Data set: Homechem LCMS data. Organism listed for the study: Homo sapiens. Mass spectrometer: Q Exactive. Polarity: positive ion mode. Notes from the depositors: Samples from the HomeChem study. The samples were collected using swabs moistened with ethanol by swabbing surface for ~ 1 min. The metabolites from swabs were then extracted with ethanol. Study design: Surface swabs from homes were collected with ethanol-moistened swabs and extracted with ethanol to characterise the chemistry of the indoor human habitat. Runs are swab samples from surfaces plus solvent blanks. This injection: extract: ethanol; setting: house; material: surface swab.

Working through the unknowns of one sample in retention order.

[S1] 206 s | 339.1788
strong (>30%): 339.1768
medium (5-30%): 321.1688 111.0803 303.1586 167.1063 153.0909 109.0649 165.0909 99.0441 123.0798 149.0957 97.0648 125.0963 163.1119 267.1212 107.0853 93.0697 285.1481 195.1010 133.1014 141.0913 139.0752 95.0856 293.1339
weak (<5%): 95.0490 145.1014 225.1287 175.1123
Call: Neutral losses: H2O to 321.1688, 2 H2O to 303.1586, 3 H2O to 285.1481. Low-mass fragments fit 111.0803 C7H11O+, 109.0649 C7H9O+, 99.0441 C5H7O2+. Tentative formulas, best first: C18H27O6+ 0.86.

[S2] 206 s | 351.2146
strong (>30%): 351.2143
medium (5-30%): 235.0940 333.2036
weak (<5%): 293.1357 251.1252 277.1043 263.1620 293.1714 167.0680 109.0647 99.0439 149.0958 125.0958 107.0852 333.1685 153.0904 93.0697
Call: Neutral losses: H2O to 333.2036. Likely formula C18H32O5 ([M+Na]+, ion C18H32NaO5+). Estimated probability 0.75.

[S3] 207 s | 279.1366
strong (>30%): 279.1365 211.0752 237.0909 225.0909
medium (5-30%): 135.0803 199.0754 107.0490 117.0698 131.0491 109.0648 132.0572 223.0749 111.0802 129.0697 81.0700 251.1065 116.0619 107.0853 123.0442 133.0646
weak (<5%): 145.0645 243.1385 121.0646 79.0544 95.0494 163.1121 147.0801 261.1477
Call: Neutral losses: C4H8 to 223.0749, C5H8 to 211.0752. Likely formula C19H18O2 ([M+H]+, ion C19H19O2+). Estimated probability 0.79.
Structure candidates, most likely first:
  0.26 Oc1ccc2cc1Oc1ccc(cc1)CCC=CC=CC2 as [M+H]+
  0.04 Oc1ccc2cc1Oc1ccc(cc1)CCC=CC(O)CC2 as [M+H-H2O]+
  0.70 not listed

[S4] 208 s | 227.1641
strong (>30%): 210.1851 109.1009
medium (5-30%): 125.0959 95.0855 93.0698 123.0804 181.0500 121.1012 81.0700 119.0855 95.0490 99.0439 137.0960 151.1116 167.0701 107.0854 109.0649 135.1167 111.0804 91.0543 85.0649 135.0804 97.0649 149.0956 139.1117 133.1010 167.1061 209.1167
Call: Likely formula C13H22O3 ([M+H]+, ion C13H23O3+). Estimated probability 0.97.

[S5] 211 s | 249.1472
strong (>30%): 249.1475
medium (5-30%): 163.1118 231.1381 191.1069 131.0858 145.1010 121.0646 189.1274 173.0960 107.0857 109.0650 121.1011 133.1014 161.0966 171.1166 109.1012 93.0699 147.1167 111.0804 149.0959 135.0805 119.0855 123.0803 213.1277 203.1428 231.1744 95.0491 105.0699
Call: Neutral losses: CH2O2 to 203.1428. Low-mass fragments fit 163.1118 C11H15O+, 145.1010 C11H13+, 131.0858 C10H11+.

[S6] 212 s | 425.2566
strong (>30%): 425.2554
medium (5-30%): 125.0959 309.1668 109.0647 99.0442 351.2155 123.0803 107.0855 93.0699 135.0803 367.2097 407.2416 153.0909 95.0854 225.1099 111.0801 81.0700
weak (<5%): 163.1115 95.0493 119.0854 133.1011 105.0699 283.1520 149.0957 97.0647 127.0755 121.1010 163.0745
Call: Low-mass fragments fit 125.0959 C8H13O+, 109.0647 C7H9O+, 99.0442 C5H7O2+.

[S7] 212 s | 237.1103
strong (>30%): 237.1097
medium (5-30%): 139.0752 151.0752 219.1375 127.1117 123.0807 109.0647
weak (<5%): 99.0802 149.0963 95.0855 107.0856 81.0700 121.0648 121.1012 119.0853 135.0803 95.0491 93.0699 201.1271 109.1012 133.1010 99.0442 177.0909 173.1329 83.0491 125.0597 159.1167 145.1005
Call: Best ion formula, uncertain: C11H18NaO4+. The call may need more than this one scan. Estimated probability 0.62.

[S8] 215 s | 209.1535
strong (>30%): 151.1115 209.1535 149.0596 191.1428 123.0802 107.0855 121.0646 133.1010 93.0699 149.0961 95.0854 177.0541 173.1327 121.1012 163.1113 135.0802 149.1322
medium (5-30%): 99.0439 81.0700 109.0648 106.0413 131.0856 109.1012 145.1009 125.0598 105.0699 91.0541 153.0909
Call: Neutral losses: H2O to 191.1428, 2 H2O to 173.1327, C2H6O to 163.1113, C2H4O2 to 149.1322. Likely formula C13H20O2 ([M+H]+, ion C13H21O2+). Estimated probability 0.78.
Structure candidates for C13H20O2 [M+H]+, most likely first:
  0.10 CC(=O)C=CC12OC1(C)CCCC2(C)C
  0.06 3,3,5-trimethyl-4-[(E)-3-oxobut-1-enyl]cyclohexan-1-one, CC(=O)C=CC1C(C)CC(=O)CC1(C)C
  0.84 not listed
